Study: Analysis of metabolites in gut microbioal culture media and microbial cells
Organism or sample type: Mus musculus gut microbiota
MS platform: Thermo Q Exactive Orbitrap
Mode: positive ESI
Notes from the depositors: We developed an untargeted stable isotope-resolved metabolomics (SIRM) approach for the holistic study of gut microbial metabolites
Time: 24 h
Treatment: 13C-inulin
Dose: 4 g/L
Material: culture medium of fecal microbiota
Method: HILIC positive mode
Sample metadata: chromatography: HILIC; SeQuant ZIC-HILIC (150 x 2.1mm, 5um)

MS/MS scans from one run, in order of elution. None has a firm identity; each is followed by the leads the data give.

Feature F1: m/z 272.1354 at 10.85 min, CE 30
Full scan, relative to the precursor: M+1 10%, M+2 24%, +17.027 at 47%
70.0659=55.6 <C4H8N+>
72.0815=31.8 <C4H10N+>
84.0814=31.1 <C5H10N+>
89.0424=53.9
122.0272=43.1
151.9834=31.4
213.0868=72.9 <C9H13N2O4+ loss of CH5N3>
213.1230=40.9
255.1447=31.3
272.1351=100.0 <C10H18N5O4+ (precursor)>
Call: C10H18N5O4+; most likely C10H17N5O4 as [M+H]+. No structure assigned. Likely class: Carboxylic acids and derivatives. This scan alone may not settle the call. (p = 0.81).
Chance of each structure for C10H17N5O4 [M+H]+: cyclo(L-arginyl-aspartyl), N=C(N)NCCCC1NC(=O)C(CC(=O)O)NC1=O, p=0.27 | other, p=0.73

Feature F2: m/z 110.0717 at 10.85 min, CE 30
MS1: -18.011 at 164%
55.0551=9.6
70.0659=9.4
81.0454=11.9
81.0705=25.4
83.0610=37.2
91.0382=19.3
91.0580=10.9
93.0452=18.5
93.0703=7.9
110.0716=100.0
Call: Composition C5H8N3+; not identified further. May be an in-source fragment.

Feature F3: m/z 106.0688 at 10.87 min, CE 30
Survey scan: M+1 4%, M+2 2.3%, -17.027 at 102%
58.0660=4.2
58.9959=2.7
59.0604=18.5
59.0685=3.1
60.0727=2.9
61.0115=19.3 <C2H5S+ loss of C2H7N>
76.0310=4.5
89.0424=100.0 <C4H9S+ loss of NH3>
90.0458=5.1
106.0687=10.8 <C4H12NS+ (precursor)>
Call: Best ion formula, uncertain: C4H12NS+. Another ion of the same compound would help confirm this. (p = 0.86)
